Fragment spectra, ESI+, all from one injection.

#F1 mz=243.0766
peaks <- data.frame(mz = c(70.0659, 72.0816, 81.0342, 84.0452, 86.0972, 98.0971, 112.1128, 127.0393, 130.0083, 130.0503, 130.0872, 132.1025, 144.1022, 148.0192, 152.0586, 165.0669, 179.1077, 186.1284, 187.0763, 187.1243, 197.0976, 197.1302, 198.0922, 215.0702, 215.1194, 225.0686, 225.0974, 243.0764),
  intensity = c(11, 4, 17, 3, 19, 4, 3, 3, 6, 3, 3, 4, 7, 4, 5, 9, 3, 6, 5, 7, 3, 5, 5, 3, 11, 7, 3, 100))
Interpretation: Ion formula probably C13H11N2O3+. This ion alone may not settle the call. RT = 529 s

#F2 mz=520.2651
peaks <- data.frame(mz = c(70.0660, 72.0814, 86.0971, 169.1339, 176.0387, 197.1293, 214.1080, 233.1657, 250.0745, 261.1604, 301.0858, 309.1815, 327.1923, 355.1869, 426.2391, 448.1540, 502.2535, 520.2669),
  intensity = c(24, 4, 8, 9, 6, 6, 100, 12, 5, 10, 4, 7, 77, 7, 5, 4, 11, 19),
  annotation = c("C4H8N+", "C4H10N+", "C5H12N+", "C9H17N2O+", NA, "C10H17N2O2+", "C10H16NO4+", "C14H21N2O+", NA, "C15H21N2O2+", NA, "C16H25N2O4+", "C16H27N2O5+", "C17H27N2O6+", "C24H32N3O4+ (C2H6O4 lost)", NA, NA, "C26H38N3O8+ (precursor)"))
Interpretation: Ion C26H38N3O8+, likely [M+H]+ of C26H37N3O8; structure open. Estimated probability 0.82. RT = 528 s

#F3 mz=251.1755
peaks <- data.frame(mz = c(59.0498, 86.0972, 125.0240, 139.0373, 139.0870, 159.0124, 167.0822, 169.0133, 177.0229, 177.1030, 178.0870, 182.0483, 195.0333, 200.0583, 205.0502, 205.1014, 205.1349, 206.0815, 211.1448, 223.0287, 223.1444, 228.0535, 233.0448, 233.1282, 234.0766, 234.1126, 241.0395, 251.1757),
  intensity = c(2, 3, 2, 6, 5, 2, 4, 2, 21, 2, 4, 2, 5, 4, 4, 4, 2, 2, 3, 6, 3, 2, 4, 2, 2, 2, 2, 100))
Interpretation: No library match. No formula scored well. Precursor loses C2H4 to 223.1444, C2H6O to 205.1349. Small ions: 167.0822 C8H11N2O2+, 139.0870 C7H11N2O+, 86.0972 C5H12N+, 59.0498 C3H7O+. RT = 527 s

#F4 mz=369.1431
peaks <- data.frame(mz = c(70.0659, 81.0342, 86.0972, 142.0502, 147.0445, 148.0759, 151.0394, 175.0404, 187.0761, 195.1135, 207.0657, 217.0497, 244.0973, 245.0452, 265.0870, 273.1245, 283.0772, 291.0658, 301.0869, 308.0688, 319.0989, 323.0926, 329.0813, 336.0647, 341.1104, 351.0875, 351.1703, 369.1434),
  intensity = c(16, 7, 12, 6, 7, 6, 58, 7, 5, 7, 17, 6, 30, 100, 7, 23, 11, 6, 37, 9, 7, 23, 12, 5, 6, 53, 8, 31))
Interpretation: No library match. No formula scored well. Small ions: 142.0502 C6H8NO3+, 86.0972 C5H12N+, 81.0342 C5H5O+, 70.0659 C4H8N+. Commonly read as 70.0659 (proline immonium), though other structures fit. RT = 528 s

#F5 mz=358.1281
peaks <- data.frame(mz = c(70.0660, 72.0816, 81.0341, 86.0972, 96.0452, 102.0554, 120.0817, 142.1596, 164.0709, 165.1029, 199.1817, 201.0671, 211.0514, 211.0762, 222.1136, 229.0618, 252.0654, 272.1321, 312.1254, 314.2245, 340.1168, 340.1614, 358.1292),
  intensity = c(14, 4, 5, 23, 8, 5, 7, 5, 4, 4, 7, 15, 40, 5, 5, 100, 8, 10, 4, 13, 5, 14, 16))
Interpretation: Ion formula probably C19H20NO6+. This ion alone may not settle the call. Some main peaks are unassigned, so the spectrum may be mixed. RT = 527 s

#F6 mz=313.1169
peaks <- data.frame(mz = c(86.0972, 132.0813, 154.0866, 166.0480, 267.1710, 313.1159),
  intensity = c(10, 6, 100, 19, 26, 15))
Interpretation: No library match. No formula scored well. Small ions: 154.0866 C8H12NO2+, 132.0813 C9H10N+, 86.0972 C5H12N+. RT = 529 s

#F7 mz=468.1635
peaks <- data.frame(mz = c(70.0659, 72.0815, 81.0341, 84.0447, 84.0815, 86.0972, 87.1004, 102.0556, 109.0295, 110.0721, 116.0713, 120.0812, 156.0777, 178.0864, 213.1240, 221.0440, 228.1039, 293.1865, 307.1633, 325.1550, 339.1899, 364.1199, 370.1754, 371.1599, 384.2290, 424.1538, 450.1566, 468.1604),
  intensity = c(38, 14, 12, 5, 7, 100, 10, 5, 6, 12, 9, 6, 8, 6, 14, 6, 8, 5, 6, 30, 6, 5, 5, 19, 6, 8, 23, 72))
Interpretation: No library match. No formula scored well. Small ions: 156.0777 C6H10N3O2+, 120.0812 C8H10N+, 116.0713 C5H10NO2+, 110.0721 C5H8N3+, 109.0295 C6H5O2+, 86.0972 C5H12N+, 84.0815 C5H10N+, 84.0447 C4H6NO+, 81.0341 C5H5O+, 72.0815 C4H10N+, 70.0659 C4H8N+. Commonly read as 86.0972 (leucine or isoleucine immonium), 70.0659 (proline immonium), though other structures fit. RT = 529 s

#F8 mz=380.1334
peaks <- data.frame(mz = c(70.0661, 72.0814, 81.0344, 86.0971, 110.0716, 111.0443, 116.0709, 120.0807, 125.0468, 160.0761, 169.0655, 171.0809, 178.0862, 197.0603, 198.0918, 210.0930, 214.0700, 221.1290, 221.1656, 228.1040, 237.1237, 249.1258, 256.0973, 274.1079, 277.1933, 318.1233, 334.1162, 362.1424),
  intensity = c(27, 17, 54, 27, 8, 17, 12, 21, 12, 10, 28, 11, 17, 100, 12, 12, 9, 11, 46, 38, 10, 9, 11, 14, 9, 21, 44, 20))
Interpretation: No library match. No formula scored well. Small ions: 120.0807 C8H10N+, 116.0709 C5H10NO2+, 111.0443 C6H7O2+, 110.0716 C5H8N3+, 86.0971 C5H12N+, 81.0344 C5H5O+, 72.0814 C4H10N+, 70.0661 C4H8N+. Commonly read as 120.0807 (phenylalanine immonium), 86.0971 (leucine or isoleucine immonium), 70.0661 (proline immonium), though other structures fit. RT = 529 s

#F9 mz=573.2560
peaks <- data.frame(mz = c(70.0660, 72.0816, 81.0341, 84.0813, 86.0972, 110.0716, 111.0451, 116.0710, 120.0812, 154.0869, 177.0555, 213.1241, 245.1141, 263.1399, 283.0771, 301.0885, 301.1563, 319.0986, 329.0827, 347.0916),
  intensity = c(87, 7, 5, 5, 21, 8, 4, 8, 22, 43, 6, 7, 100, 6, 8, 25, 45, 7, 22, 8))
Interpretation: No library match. No formula scored well. Small ions: 154.0869 C8H12NO2+, 120.0812 C8H10N+, 116.0710 C5H10NO2+, 110.0716 C5H8N3+, 86.0972 C5H12N+, 84.0813 C5H10N+, 72.0816 C4H10N+, 70.0660 C4H8N+. Commonly read as 120.0812 (phenylalanine immonium), 86.0972 (leucine or isoleucine immonium), 70.0660 (proline immonium), though other structures fit. RT = 528 s

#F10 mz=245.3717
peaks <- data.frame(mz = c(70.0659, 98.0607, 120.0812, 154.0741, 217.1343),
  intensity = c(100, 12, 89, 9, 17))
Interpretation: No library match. No formula scored well. RT = 527 s

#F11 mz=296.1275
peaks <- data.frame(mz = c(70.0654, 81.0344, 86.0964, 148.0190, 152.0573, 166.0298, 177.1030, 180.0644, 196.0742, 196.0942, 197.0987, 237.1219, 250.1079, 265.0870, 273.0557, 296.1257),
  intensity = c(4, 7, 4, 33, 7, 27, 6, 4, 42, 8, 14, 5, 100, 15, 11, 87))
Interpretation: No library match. No formula scored well. Precursor loses CH5N to 265.0870. Small ions: 81.0344 C5H5O+. RT = 527 s

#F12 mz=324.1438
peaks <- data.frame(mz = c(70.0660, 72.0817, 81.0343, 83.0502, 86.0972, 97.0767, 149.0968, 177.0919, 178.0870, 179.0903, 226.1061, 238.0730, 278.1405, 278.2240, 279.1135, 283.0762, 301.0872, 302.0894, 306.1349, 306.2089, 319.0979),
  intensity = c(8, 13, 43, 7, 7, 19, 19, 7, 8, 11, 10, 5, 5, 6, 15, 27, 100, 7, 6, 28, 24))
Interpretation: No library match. No formula scored well. Small ions: 149.0968 C10H13O+, 97.0767 C5H9N2+, 86.0972 C5H12N+, 81.0343 C5H5O+, 72.0817 C4H10N+, 70.0660 C4H8N+. RT = 528 s

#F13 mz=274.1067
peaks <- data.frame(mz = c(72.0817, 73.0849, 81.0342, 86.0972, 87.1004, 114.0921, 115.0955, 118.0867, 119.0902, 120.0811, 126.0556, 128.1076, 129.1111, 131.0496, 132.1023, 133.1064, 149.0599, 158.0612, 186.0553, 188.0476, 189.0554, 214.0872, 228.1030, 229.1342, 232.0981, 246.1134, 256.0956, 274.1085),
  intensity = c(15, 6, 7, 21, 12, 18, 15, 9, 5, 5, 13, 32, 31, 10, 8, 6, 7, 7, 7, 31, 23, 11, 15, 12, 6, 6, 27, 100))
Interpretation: Ion formula probably C15H16NO4+. RT = 529 s

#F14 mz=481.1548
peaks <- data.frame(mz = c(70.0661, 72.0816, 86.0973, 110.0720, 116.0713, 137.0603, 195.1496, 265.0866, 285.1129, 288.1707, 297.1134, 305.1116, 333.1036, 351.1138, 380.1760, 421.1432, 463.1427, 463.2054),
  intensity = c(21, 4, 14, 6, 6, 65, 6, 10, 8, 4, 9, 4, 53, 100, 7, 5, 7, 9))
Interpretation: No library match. Tentative formulas, best first: C24H25N4O5S+ (score 0.10, explains 86%). Small ions: 116.0713 C5H10NO2+, 110.0720 C5H8N3+, 86.0973 C5H12N+, 70.0661 C4H8N+. Commonly read as 70.0661 (proline immonium), though other structures fit. RT = 528 s

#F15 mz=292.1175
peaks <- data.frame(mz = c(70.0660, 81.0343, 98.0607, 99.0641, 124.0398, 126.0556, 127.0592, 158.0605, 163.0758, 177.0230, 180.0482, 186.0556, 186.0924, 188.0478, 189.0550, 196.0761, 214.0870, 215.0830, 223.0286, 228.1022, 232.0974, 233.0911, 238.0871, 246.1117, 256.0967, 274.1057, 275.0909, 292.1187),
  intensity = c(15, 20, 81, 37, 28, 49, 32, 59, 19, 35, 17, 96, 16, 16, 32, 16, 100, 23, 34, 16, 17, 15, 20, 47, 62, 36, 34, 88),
  annotation = c("C4H8N+", "C5H5O+", "C5H8NO+", NA, "C6H6NO2+", "C6H8NO2+", NA, "C10H8NO+", "C10H11O2+", NA, NA, "C11H8NO2+", "C12H12NO+", "C11H8O3+•", "C11H9O3+", "C13H10NO+ (C2H8O4 lost)", "C13H12NO2+ (C2H6O3 lost)", NA, NA, "C14H14NO2+ (CH2O2 + H2O lost)", "C13H14NO3+ (C2H4O2 lost)", NA, "C15H12NO2+ (3 H2O lost)", NA, NA, NA, NA, "C15H18NO5+ (precursor)"))
Interpretation: Ion formula probably C15H18NO5+. Estimated probability 0.72. RT = 529 s

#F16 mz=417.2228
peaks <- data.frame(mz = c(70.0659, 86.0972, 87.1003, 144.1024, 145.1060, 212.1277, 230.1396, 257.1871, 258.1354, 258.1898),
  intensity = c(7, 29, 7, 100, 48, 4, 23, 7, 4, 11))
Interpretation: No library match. No formula scored well. Small ions: 144.1024 C7H14NO2+, 86.0972 C5H12N+, 70.0659 C4H8N+. Commonly read as 86.0972 (leucine or isoleucine immonium), though other structures fit. RT = 528 s

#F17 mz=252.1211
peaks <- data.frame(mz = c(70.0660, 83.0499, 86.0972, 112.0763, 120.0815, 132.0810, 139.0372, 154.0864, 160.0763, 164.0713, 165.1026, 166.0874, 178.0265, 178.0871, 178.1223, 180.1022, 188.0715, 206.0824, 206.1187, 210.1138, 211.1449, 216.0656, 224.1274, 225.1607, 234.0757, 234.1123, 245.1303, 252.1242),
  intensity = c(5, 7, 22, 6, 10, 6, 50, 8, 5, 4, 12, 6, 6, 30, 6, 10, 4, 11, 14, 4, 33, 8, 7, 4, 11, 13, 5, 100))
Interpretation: Ion formula probably C13H18NO4+. RT = 527 s

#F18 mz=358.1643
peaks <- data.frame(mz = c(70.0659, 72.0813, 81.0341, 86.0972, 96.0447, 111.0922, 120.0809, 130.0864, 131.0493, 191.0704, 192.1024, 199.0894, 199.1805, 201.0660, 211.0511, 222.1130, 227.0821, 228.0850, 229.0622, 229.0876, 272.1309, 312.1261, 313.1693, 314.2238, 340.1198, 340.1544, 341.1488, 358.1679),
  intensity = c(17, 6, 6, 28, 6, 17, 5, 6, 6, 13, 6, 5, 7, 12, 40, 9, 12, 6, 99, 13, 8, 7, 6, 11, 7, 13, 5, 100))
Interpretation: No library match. No formula scored well. Precursor loses H2O to 340.1544. Small ions: 111.0922 C6H11N2+, 96.0447 C5H6NO+, 86.0972 C5H12N+, 81.0341 C5H5O+, 72.0813 C4H10N+, 70.0659 C4H8N+. Commonly read as 86.0972 (leucine or isoleucine immonium), 70.0659 (proline immonium), though other structures fit. RT = 529 s

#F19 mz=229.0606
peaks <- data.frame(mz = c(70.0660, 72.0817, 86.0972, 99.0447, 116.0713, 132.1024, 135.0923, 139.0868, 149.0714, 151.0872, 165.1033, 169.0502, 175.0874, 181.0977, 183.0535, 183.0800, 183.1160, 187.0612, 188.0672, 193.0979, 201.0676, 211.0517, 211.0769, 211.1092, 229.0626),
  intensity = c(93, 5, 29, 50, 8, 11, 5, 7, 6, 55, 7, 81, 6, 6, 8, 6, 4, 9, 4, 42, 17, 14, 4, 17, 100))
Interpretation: Ion C12H9N2O3+, likely [M+H]+ of C12H8N2O3; structure open. RT = 527 s

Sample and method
Source given for the study: cereal vinegar sediment (food)
MS platform: Q Exactive HF-X
Extract: 80% methanol
Material: cereal vinegar sediment
Method: positive mode, HSS T3, Q Exactive HF-X
Dataset: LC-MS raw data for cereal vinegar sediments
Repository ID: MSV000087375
